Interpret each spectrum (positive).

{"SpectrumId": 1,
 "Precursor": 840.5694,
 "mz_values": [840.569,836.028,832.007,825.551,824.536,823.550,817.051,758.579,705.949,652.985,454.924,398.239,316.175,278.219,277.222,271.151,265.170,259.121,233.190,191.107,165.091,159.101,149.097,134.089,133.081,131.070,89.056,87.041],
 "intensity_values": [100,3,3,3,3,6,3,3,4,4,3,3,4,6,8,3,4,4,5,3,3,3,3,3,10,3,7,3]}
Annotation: Tentative composition C42H82NO15+. The call may need more than this one scan. Elutes at 531 s.

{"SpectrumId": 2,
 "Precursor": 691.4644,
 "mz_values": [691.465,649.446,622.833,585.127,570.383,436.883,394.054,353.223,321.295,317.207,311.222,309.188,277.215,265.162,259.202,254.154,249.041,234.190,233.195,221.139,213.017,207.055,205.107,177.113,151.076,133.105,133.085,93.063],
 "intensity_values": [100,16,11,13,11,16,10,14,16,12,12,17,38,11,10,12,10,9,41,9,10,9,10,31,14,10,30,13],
 "assignment": ["precursor","C34H65O11+","","","","","","C27H29+","","C20H29O3+","C18H31O4+","C14H29O7+","C18H29O2+","C12H25O6+","","","C12H9O6+","","","C10H21O5+","","","C9H17O5+","C8H17O4+","C9H11O2+","","C6H13O3+",""]}
Annotation: Tentative composition C36H67O12+. Elutes at 534 s.
Ranked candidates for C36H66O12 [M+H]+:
  CCCCCCCCc1ccc(OCCOCCOCCOCCOCCOCCOCCOCCOCCOCCOCCO)cc1 31%
  Octoxynol-11, CC(C)(C)CC(C)(C)c1ccc(OCCOCCOCCOCCOCCOCCOCCOCCOCCOCCOCCO)cc1 16%
  not listed 53%

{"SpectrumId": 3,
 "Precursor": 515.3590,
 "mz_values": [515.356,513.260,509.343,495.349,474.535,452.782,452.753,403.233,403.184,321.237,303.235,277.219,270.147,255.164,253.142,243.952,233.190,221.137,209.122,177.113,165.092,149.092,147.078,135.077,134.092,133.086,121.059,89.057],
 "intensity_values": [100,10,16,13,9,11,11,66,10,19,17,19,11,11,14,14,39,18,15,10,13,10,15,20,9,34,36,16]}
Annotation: Tentative composition C28H51O8+. A better scan would help confirm this. Elutes at 535 s.

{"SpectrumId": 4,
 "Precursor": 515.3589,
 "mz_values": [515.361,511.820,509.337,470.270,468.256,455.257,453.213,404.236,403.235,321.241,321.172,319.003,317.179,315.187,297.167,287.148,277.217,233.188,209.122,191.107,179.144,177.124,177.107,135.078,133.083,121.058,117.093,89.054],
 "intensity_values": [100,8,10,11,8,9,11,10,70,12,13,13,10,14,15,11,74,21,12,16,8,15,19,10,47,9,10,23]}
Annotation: Tentative composition C28H51O8+. Elutes at 536 s.

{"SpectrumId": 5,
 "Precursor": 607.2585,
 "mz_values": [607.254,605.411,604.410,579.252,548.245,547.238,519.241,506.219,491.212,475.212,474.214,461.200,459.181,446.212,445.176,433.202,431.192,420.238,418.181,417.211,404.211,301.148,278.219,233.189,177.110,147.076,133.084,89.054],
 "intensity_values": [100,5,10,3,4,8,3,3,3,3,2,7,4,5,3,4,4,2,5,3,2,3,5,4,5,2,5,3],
 "assignment": ["precursor","","","","","","C32H31N4O3+","","C28H31N2O6+","C30H27N4O2+","C31H28N3O2+","C34H25N2+","","C31H28NO2+","","","","","C29H24NO2+","","C28H26N3+","C12H21N4O5+","","C16H25O+","","C5H11N2O3+","",""]}
Annotation: Tentative composition C35H35N4O6+. A better scan would help confirm this. Elutes at 537 s.

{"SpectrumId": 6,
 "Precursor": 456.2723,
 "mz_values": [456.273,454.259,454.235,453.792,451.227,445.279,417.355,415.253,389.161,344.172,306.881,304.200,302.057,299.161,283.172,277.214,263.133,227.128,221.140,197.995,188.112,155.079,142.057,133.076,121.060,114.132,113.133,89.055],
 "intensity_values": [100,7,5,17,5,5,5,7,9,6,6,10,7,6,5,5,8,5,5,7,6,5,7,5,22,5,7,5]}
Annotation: Low-mass fragments fit 113.133 C8H17+. No confident formula. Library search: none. Elutes at 537 s.

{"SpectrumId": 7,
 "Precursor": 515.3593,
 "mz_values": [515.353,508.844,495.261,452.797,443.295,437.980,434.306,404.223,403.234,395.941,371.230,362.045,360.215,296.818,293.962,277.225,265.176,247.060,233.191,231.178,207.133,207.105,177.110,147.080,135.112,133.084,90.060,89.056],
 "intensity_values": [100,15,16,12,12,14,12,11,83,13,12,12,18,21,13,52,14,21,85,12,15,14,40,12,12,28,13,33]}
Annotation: Tentative composition C28H51O8+. A better scan would help confirm this. Elutes at 538 s.

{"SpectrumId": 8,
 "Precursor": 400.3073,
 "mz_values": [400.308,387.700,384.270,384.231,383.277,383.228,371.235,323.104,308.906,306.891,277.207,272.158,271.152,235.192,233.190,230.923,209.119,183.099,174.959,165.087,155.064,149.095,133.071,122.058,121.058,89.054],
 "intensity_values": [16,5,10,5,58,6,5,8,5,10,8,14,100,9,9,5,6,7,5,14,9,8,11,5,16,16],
 "assignment": ["precursor","","C21H38NO5+","","C22H39O5+","","","","","","","","C14H23O5+","","","","","C10H15O3+","","","","C10H13O+","","","",""]}
Annotation: [M+NH4]+ of C22H38O5; best candidate, uncertain: Triton X-45(n=4), CC(C)(C)CC(C)(C)c1ccc(OCCOCCOCCOCCO)cc1. A better scan would help confirm this. Elutes at 540 s.
Ranked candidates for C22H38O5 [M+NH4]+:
  Triton X-45(n=4), CC(C)(C)CC(C)(C)c1ccc(OCCOCCOCCOCCO)cc1 52%
  not listed 48%

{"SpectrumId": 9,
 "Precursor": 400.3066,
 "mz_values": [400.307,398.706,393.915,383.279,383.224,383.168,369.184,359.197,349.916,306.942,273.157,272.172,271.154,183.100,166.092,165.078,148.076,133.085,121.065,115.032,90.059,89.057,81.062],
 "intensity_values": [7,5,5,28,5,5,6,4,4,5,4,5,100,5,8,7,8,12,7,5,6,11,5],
 "assignment": ["precursor","","","C22H39O5+","","","","","","","","","C14H23O5+","C10H15O3+","","","C9H10NO+","","C8H9O+","","","",""]}
Annotation: The ion is C22H42NO5+. A better scan would help confirm this. Elutes at 542 s.

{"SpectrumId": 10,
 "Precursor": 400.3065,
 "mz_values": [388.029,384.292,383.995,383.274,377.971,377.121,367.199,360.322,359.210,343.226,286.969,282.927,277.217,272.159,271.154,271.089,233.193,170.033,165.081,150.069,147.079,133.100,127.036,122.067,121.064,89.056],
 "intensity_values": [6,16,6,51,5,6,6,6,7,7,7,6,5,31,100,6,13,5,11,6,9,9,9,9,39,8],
 "assignment": ["","","","","","","","","","","","","","","C14H23O5+","","","","","","C10H11O+","C10H13+","","","C8H9O+",""]}
Annotation: The ion is C22H42NO5+. A better scan would help confirm this. Elutes at 543 s.

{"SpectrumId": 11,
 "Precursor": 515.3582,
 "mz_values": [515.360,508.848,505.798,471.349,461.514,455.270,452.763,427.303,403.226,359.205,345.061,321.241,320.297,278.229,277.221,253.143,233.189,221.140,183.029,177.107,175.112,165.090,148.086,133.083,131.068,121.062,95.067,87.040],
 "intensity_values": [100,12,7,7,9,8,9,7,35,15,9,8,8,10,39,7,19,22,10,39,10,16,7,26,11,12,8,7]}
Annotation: Tentative composition C28H51O8+. A better scan would help confirm this. Elutes at 544 s.

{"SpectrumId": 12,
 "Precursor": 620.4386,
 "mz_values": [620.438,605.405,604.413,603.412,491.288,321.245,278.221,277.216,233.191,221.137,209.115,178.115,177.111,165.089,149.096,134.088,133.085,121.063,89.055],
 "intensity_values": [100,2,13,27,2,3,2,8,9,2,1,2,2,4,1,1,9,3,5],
 "assignment": ["precursor","","","C32H59O10+","C24H43O10+","","","C18H29O2+","C16H25O+","C10H21O5+","C12H17O3+","","C8H17O4+","C10H13O2+","C10H13O+","","C6H13O3+","",""]}
Annotation: [M+NH4]+ of C32H58O10; best candidate, uncertain: Igepal CA, CC(C)(C)CC(C)(C)c1ccc(OCCOCCOCCOCCOCCOCCOCCOCCOCCO)cc1. Elutes at 549 s.
Ranked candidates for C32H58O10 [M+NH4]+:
  Igepal CA, CC(C)(C)CC(C)(C)c1ccc(OCCOCCOCCOCCOCCOCCOCCOCCOCCO)cc1 58%
  CCCCCCCCc1ccc(OCCOCCOCCOCCOCCOCCOCCOCCOCCO)cc1 13%
  not listed 29%

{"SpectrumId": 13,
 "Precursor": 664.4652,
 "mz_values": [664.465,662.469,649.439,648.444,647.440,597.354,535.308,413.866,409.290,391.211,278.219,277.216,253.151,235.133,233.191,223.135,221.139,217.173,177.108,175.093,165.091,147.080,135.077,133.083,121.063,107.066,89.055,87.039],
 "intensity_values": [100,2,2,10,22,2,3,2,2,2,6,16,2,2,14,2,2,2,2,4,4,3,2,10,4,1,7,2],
 "assignment": ["precursor","","","","C34H63O11+","","C26H47O11+","","","","","C18H29O2+","","C14H19O3+","C16H25O+","","","","","","C10H13O2+","C10H11O+","","","","","",""]}
Annotation: [M+NH4]+ of C34H62O11; best candidate, uncertain: Oxtoxynol-10, CC(C)(C)CC(C)(C)c1ccc(OCCOCCOCCOCCOCCOCCOCCOCCOCCOCCO)cc1. Elutes at 549 s.
Ranked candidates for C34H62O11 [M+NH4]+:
  Oxtoxynol-10, CC(C)(C)CC(C)(C)c1ccc(OCCOCCOCCOCCOCCOCCOCCOCCOCCOCCO)cc1 57%
  CCCCCCCCc1ccc(OCCOCCOCCOCCOCCOCCOCCOCCOCCOCCO)cc1 10%
  CCCCCC(C)(C)c1ccc(OCCOCCOCCOCCOCCOCCOCCOCCOCCOCCO)cc1 4%
  not listed 29%

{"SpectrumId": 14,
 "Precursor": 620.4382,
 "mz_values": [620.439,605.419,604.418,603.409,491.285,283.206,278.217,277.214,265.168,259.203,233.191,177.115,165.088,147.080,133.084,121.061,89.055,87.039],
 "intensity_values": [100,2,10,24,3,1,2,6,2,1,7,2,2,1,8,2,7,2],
 "assignment": ["precursor","","","C32H59O10+","C24H43O10+","C20H27O+","","C18H29O2+","","C18H27O+","C16H25O+","","","C10H11O+","C6H13O3+","","",""]}
Annotation: [M+NH4]+ of C32H58O10; best candidate, uncertain: Igepal CA, CC(C)(C)CC(C)(C)c1ccc(OCCOCCOCCOCCOCCOCCOCCOCCOCCO)cc1. Elutes at 550 s.
Ranked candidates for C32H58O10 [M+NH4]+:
  Igepal CA, CC(C)(C)CC(C)(C)c1ccc(OCCOCCOCCOCCOCCOCCOCCOCCOCCO)cc1 57%
  CCCCCCCCc1ccc(OCCOCCOCCOCCOCCOCCOCCOCCOCCO)cc1 13%
  not listed 30%

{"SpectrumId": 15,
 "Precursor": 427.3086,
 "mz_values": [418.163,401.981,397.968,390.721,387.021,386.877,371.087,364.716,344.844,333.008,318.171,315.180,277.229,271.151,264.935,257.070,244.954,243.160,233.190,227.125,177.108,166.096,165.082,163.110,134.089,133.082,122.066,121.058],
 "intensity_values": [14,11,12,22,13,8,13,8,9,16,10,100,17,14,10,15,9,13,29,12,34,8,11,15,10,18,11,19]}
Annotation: Tentative composition C24H43O6+. This ion alone may not settle the call. Much of the strong signal is not assigned to this ion. Elutes at 550 s.

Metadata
Organism or sample type: Citrus sinensis
Acquired on: maXis 4G
Extract: ethanol (100%)
Material: leaf
Title: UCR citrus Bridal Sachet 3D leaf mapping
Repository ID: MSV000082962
